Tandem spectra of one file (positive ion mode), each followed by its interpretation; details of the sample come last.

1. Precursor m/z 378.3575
85.102 100 C6H13+
86.105 8
89.060 43
97.102 9 C7H13+
99.117 13 C7H15+
111.117 5 C8H15+
113.134 8
117.091 23 C6H13O2+
133.086 12
151.098 33
169.195 7 C12H25+
227.237 15
285.279 12 C18H37O2+ (loss of C3H11NO2)
361.331 11 C21H45O4+ (loss of NH3)
Best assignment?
Tentatively 1-[1-(1-dodecoxypropan-2-yloxy)propan-2-yloxy]propan-2-ol, CCCCCCCCCCCCOCC(C)OCC(C)OCC(C)O or a related isomer (C21H44O4, [M+NH4]+). Likely class: Organooxygen compounds. (p = 0.56). It comes off at 356 s.
Candidates for C21H44O4 [M+NH4]+, with the chance of each: 1-[1-(1-dodecoxypropan-2-yloxy)propan-2-yloxy]propan-2-ol, CCCCCCCCCCCCOCC(C)OCC(C)OCC(C)O (56%); 2-[2-(2-pentadecoxyethoxy)ethoxy]ethanol, CCCCCCCCCCCCCCCOCCOCCOCCO (5%); 2-[2-(2-dodecoxypropoxy)propoxy]propan-1-ol, CCCCCCCCCCCCOC(C)COC(C)COC(C)CO (3%); other (36%)

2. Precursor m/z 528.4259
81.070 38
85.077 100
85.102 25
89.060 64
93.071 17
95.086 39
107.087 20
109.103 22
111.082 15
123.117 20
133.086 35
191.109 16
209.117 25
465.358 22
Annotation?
Low-mass fragments fit 133.086 C6H13O3+, 123.117 C9H15+, 95.086 C7H11+, 89.060 C4H9O2+, 85.102 C6H13+, 85.077 C4H9N2+, 81.070 C6H9+. No confident formula. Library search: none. It comes off at 357 s.

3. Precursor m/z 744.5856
81.071 8
83.087 6
85.077 13
85.102 16 C6H13+
87.045 16 C4H7O2+
89.060 100 C4H9O2+
95.087 6
97.103 8
109.103 8
117.093 13
133.086 50 C6H13O3+
177.112 19 C8H17O4+
227.201 10 C14H27O2+
447.355 8
Identity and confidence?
Tentatively CCCCCCCCCCCCCCCCOCCOCCOCCOCCOCCOCCOCCOCCOCCOCCOCCO or a related isomer (C38H78O12, [M+NH4]+). Likely class: Organooxygen compounds. This scan alone may not settle the call. (p = 0.52). It comes off at 359 s.
Candidates for C38H78O12 [M+NH4]+, with the chance of each: CCCCCCCCCCCCCCCCOCCOCCOCCOCCOCCOCCOCCOCCOCCOCCOCCO (36%); other (64%)

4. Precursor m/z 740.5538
81.071 11
85.077 20
89.061 15
95.086 16 C7H11+
109.103 10
111.082 9
121.103 10
133.103 9
143.109 11
171.138 98 C10H19O2+
172.144 9
227.200 100 C14H27O2+
228.207 12
311.293 24 C20H39O2+
Annotation?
Tentative composition C38H78NO12+. This scan alone may not settle the call. (p = 0.62). It comes off at 359 s.
Candidates for C38H74O12 [M+NH4]+, with the chance of each: CCCCCCCCC=CCCCCCCCC(=O)OCCOCCOCCOCCOCCOCCOCCOCCOCCOCCO (in silico) (12%); other (88%)

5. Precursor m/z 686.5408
83.086 4 C6H11+
85.102 17 C6H13+
87.045 8 C4H7O2+
89.060 100 C4H9O2+
90.063 5
97.102 6 C7H13+
117.091 8 C6H13O2+
133.086 57 C6H13O3+
134.089 4
177.112 19 C8H17O4+
255.231 21 C16H31O2+
256.235 18
257.238 4
299.294 5 C19H39O2+
What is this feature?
Tentatively CCCCCCCCCCCCCCCOCCOCCOCCOCCOCCOCCOCCOCCOCCOCCO or a related isomer (C35H72O11, [M+NH4]+). Likely class: Organooxygen compounds. (p = 0.52). It comes off at 351 s.
Candidates for C35H72O11 [M+NH4]+, with the chance of each: CCCCCCCCCCCCCCCOCCOCCOCCOCCOCCOCCOCCOCCOCCOCCO (36%); other (64%)

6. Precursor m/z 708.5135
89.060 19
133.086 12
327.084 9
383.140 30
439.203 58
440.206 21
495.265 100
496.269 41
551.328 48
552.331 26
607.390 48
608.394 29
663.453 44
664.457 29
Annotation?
Low-mass fragments fit 133.086 C6H13O3+, 89.060 C4H9O2+. No confident formula. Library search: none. It comes off at 362 s.

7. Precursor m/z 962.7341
85.103 7
89.060 16 C4H9O2+
101.098 14
115.077 10
115.112 70 C7H15O+
116.117 6
117.091 51 C6H13O2+
133.087 7
173.154 100 C10H21O2+
174.159 10
175.135 12 C12H17N+•
231.199 8
447.345 16
Which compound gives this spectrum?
Tentative composition C49H104NO16+. (p = 0.50). It comes off at 362 s.
Candidates for C49H100O16 [M+NH4]+, with the chance of each: CCCCOCC(C)OCC(C)OCC(C)OCC(C)OCC(C)OCC(C)OCC(C)OCC(C)OCC(C)OCC(C)OCC(C)OCC(C)OCC(C)OCC(C)OCC(C)O (in silico) (13%); other (87%)

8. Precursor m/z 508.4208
89.060 10
133.086 5
255.231 100 C16H31O2+
256.235 20
297.278 14
What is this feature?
Tentative composition C27H58NO7+. This ion alone may not settle the call. (p = 0.51). It comes off at 356 s.

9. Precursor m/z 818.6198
83.086 5 C6H11+
85.102 16 C6H13+
87.045 12 C4H7O2+
89.060 100 C4H9O2+
90.063 4
97.102 6 C7H13+
117.091 11 C6H13O2+
131.070 5 C6H11O3+
133.086 54 C6H13O3+
177.112 17 C8H17O4+
255.231 13 C16H31O2+
256.235 9
Best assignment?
Likely formula C41H84O14 ([M+NH4]+, ion C41H88NO14+). (p = 0.82). It comes off at 351 s.
Candidates for C41H84O14 [M+NH4]+, with the chance of each: CCCCCCCCCCCCCCCOCCOCCOCCOCCOCCOCCOCCOCCOCCOCCOCCOCCOCCO (50%); other (50%)

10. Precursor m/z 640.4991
89.060 17 C4H9O2+
133.086 10 C6H13O3+
255.231 100 C16H31O2+
256.235 19
Identity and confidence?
Tentative composition C33H70NO10+. This ion alone may not settle the call. (p = 0.61). It comes off at 354 s.

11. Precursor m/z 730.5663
83.086 5 C6H11+
85.102 17 C6H13+
87.045 10 C4H7O2+
89.060 100 C4H9O2+
90.063 5
97.102 6 C7H13+
117.091 10 C6H13O2+
133.086 56 C6H13O3+
134.089 4
177.112 18 C8H17O4+
255.231 30 C16H31O2+
256.235 23
257.238 6
299.294 4 C19H39O2+
Identity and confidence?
Tentatively CCCCCCCCCCCCCCCOCCOCCOCCOCCOCCOCCOCCOCCOCCOCCOCCO or a related isomer (C37H76O12, [M+NH4]+). Likely class: Organooxygen compounds. (p = 0.52). It comes off at 352 s.
Candidates for C37H76O12 [M+NH4]+, with the chance of each: CCCCCCCCCCCCCCCOCCOCCOCCOCCOCCOCCOCCOCCOCCOCCOCCO (41%); other (59%)

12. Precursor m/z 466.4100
85.102 17 C6H13+
89.060 100
90.063 5
97.102 5 C7H13+
133.086 59
151.096 5 C6H15O4+
177.112 11
239.149 28 C10H23O6+
449.384 19 C25H53O6+ (loss of NH3)
450.387 7
Identity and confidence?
Tentatively CCCCCCCCCCCCCCCOCCOCCOCCOCCOCCO or a related isomer (C25H52O6, [M+NH4]+). Likely class: Organooxygen compounds. (p = 0.54). It comes off at 354 s.
Candidates for C25H52O6 [M+NH4]+, with the chance of each: CCCCCCCCCCCCCCCOCCOCCOCCOCCOCCO (54%); other (46%)

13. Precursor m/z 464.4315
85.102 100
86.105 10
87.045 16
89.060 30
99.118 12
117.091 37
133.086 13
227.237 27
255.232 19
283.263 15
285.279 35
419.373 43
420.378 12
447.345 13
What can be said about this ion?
Neutral losses: C2H7N to 419.373. Low-mass fragments fit 133.086 C6H13O3+, 117.091 C6H13O2+, 89.060 C4H9O2+, 87.045 C4H7O2+, 85.102 C6H13+. No confident formula. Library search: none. It comes off at 361 s.

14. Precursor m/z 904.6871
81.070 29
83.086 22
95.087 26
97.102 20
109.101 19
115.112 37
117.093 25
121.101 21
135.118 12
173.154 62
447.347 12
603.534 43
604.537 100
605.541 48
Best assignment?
Low-mass fragments fit 115.112 C7H15O+, 109.101 C8H13+, 97.102 C7H13+, 83.086 C6H11+, 81.070 C6H9+. No confident formula. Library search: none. It comes off at 357 s.

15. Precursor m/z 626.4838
89.060 11 C4H9O2+
133.086 7 C6H13O3+
283.263 100 C18H35O2+
284.266 22
What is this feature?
Likely CCCCCCCCCCCCCCCC(=O)OCCOCCOCCOCCOCCOCCOCCOCCO or a close isomer (C32H64O10, [M+NH4]+). Likely class: Fatty Acyls. (p = 0.79). It comes off at 350 s.
Candidates for C32H64O10 [M+NH4]+, with the chance of each: CCCCCCCCCCCCCCCC(=O)OCCOCCOCCOCCOCCOCCOCCOCCO (79%); other (21%)

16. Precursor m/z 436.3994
85.102 100 C6H13+
86.105 7
89.060 11
97.102 6 C7H13+
99.117 14 C7H15+
113.133 9 C8H17+
117.091 35 C6H13O2+
133.086 6
169.195 9 C12H25+
175.133 5 C9H19O3+
227.237 18 C15H31O+
285.278 18
419.373 16 C24H51O5+ (loss of NH3)
420.376 6
Identity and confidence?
Tentatively 2-[2-[2-(2-hexadecoxyethoxy)ethoxy]ethoxy]ethanol, CCCCCCCCCCCCCCCCOCCOCCOCCOCCO or a related isomer (C24H50O5, [M+NH4]+). Likely class: Organooxygen compounds. (p = 0.52). It comes off at 360 s.
Candidates for C24H50O5 [M+NH4]+, with the chance of each: 2-[2-[2-(2-hexadecoxyethoxy)ethoxy]ethoxy]ethanol, CCCCCCCCCCCCCCCCOCCOCCOCCOCCO (43%); CCCCCCCCCCCCOCC(C)OCC(C)OCC(C)OCC(C)O (8%); CCCCCCCCCCCCCCCOCC(C)OCCOCCOCCO (in silico) (3%); other (46%)

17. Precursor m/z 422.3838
85.102 15 C6H13+
89.060 100
90.064 4
97.102 4 C7H13+
107.071 8 C4H11O3+
133.086 43
151.096 7 C6H15O4+
177.112 10
180.989 8
195.123 45 C8H19O5+
196.126 5
405.357 26 C23H49O5+ (loss of NH3)
406.360 8
Best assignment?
Tentatively 2-[2-[2-(2-pentadecoxyethoxy)ethoxy]ethoxy]ethanol, CCCCCCCCCCCCCCCOCCOCCOCCOCCO or a related isomer (C23H48O5, [M+NH4]+). Likely class: Organooxygen compounds. (p = 0.53). It comes off at 355 s.
Candidates for C23H48O5 [M+NH4]+, with the chance of each: 2-[2-[2-(2-pentadecoxyethoxy)ethoxy]ethoxy]ethanol, CCCCCCCCCCCCCCCOCCOCCOCCOCCO (53%); other (47%)

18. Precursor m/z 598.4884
85.102 16 C6H13+
87.045 5 C4H7O2+
89.060 100
97.102 6 C7H13+
101.060 10 C5H9O2+
117.091 7 C6H13O2+
133.086 55
177.112 19
255.231 24 C16H31O2+
256.235 26
257.238 6
299.294 5 C19H39O2+
371.227 7 C16H35O9+
581.461 8 C31H65O9+ (loss of NH3)
What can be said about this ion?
Tentatively CCCCCCCCCCCCCCCOCCOCCOCCOCCOCCOCCOCCOCCO or a related isomer (C31H64O9, [M+NH4]+). Likely class: Organooxygen compounds. (p = 0.66). It comes off at 353 s.
Candidates for C31H64O9 [M+NH4]+, with the chance of each: CCCCCCCCCCCCCCCOCCOCCOCCOCCOCCOCCOCCOCCO (66%); other (34%)

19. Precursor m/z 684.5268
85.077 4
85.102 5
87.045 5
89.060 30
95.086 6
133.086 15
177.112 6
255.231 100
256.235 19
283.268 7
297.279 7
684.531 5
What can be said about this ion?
Low-mass fragments fit 133.086 C6H13O3+, 95.086 C7H11+, 89.060 C4H9O2+. No confident formula. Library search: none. It comes off at 355 s.

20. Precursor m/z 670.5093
89.060 20 C4H9O2+
133.086 12 C6H13O3+
283.233 5
283.263 100 C18H35O2+
284.266 21
Identity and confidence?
Tentatively CCCCCCCCCCCCCCCC(=O)OCCOCCOCCOCCOCCOCCOCCOCCOCCO or a related isomer (C34H68O11, [M+NH4]+). Likely class: Fatty Acyls. (p = 0.51). It comes off at 350 s.
Candidates for C34H68O11 [M+NH4]+, with the chance of each: CCCCCCCCCCCCCCCC(=O)OCCOCCOCCOCCOCCOCCOCCOCCOCCO (38%); other (62%)

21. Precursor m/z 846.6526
81.071 12
85.077 11
87.045 21 C4H7O2+
89.060 46 C4H9O2+
95.087 11
109.102 11
115.112 65 C7H15O+
117.091 58 C6H13O2+
133.086 24 C6H13O3+
173.154 100 C10H21O2+
174.160 13
175.135 12 C12H17N+•
283.263 12 C18H35O2+
447.345 16
What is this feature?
Likely formula C43H88O14 ([M+NH4]+, ion C43H92NO14+). Likely class: Organooxygen compounds. (p = 0.74). It comes off at 351 s.
Candidates for C43H88O14 [M+NH4]+, with the chance of each: CCCCOC(C)COC(C)COC(C)COC(C)COC(C)COC(C)COC(C)COC(C)COC(C)COC(C)COC(C)COC(C)COC(C)CO (5%); CCCCOCC(C)OCC(C)OCC(C)OCC(C)OCC(C)OCC(C)OCC(C)OCC(C)OCC(C)OCC(C)OCC(C)OCC(C)OCC(C)O (in silico) (4%); CCCCOCCCOCCCOCCCOCCCOCCCOCCCOCCCOCCCOCCCOCCCOCCCOCCCOCCCO (3%); other (88%)

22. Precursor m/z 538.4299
89.060 11
133.086 7
283.233 4
283.263 100 C18H35O2+
284.266 24
Identity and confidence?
Likely CCCCCCCCCCCCCCCC(=O)OCCOCCOCCOCCOCCOCCO or a close isomer (C28H56O8, [M+NH4]+). Likely class: Fatty Acyls. (p = 0.71). It comes off at 352 s.
Candidates for C28H56O8 [M+NH4]+, with the chance of each: CCCCCCCCCCCCCCCC(=O)OCCOCCOCCOCCOCCOCCO (71%); other (29%)

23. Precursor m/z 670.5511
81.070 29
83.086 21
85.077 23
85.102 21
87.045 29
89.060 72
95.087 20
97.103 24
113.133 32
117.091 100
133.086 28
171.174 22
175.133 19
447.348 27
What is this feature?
Low-mass fragments fit 133.086 C6H13O3+, 117.091 C6H13O2+, 113.133 C8H17+, 89.060 C4H9O2+, 87.045 C4H7O2+, 85.102 C6H13+, 85.077 C4H9N2+, 83.086 C6H11+, 81.070 C6H9+. No confident formula. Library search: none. It comes off at 359 s.

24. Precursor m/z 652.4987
89.060 12
133.086 7
309.278 100 C20H37O2+
310.282 25
What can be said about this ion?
Tentatively CCCCCCCCC=CCCCCCCCC(=O)OCCOCCOCCOCCOCCOCCOCCOCCO or a related isomer (C34H66O10, [M+NH4]+). Likely class: Fatty Acyls. (p = 0.59). It comes off at 352 s.
Candidates for C34H66O10 [M+NH4]+, with the chance of each: CCCCCCCCC=CCCCCCCCC(=O)OCCOCCOCCOCCOCCOCCOCCOCCO (59%); other (41%)

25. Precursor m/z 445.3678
81.070 26 C6H9+
83.086 17 C6H11+
85.102 16 C6H13+
89.060 27
95.086 40 C7H11+
109.102 24 C8H13+
121.101 17
151.098 25
191.109 20
287.206 17
310.310 100
311.313 40
427.357 57 C29H47O2+ (loss of H2O)
428.360 24
Best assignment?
Composition C29H49O3+; not identified further. (p = 0.93). It comes off at 358 s.

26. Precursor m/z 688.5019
81.070 31 C6H9+
83.086 27 C6H11+
85.077 33
89.061 29
95.086 30 C7H11+
97.102 41 C7H13+
109.102 23 C8H13+
117.093 28
125.096 55 C8H13O+
189.112 60 C9H17O4+
227.128 100 C12H19O4+
397.222 44
415.234 28 C21H35O8+
483.368 40 C28H51O6+
Annotation?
Tentative composition C37H70NO10+. It comes off at 359 s.

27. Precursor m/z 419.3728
85.102 100 C6H13+
86.105 7
89.060 5
97.102 6 C7H13+
99.118 11
113.134 7
117.091 28 C6H13O2+
227.237 6 C15H31O+
285.278 6 C18H37O2+
Best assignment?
Tentatively CCCCCCCCCCCCOCC(C)OCC(C)OCC(C)OCC(C)O or a related isomer (C24H50O5, [M+H]+). Likely class: Organooxygen compounds. (p = 0.50). It comes off at 361 s.
Candidates for C24H50O5 [M+H]+, with the chance of each: CCCCCCCCCCCCOCC(C)OCC(C)OCC(C)OCC(C)O (50%); 2-[2-[2-(2-dodecoxypropoxy)propoxy]propoxy]propan-1-ol, CCCCCCCCCCCCOC(C)COC(C)COC(C)COC(C)CO (10%); other (40%)

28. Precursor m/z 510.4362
85.102 17 C6H13+
89.060 100
90.063 5
97.102 5 C7H13+
133.086 53
134.089 5
177.112 17
282.279 5
283.175 19 C12H27O7+
299.294 4
493.410 14 C27H57O7+ (loss of NH3)
494.413 6
Which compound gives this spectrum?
Tentatively CCCCCCCCCCCCCCCOCCOCCOCCOCCOCCOCCO or a related isomer (C27H56O7, [M+NH4]+). Likely class: Organooxygen compounds. (p = 0.51). It comes off at 354 s.
Candidates for C27H56O7 [M+NH4]+, with the chance of each: CCCCCCCCCCCCCCCOCCOCCOCCOCCOCCOCCO (51%); other (49%)

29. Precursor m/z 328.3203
81.070 12 C6H9+
83.086 13 C6H11+
85.102 17 C6H13+
88.076 49 C4H10NO+
89.079 17
95.086 18 C7H11+
97.102 11 C7H13+
109.101 12 C8H13+
111.118 5
123.117 6 C9H15+
310.310 20 C20H40NO+ (loss of H2O)
311.299 50
312.297 15
328.320 100 C20H42NO2+ (precursor)
Best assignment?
Composition C20H42NO2+; not identified further. (p = 1.00). It comes off at 353 s.

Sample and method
Study organism: Bike
MS platform: Q Exactive
Study design: The design has no defined comparison groups, and sample sites are only known from plate positions.
Preparation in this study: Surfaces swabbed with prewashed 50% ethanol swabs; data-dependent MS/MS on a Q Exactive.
Extract: 50% ethanol swab
Material: swab of bike, helmet or lock surface
Setting: bike and helmet surfaces
Dataset: Wide MS Course Human Habitat Group 1
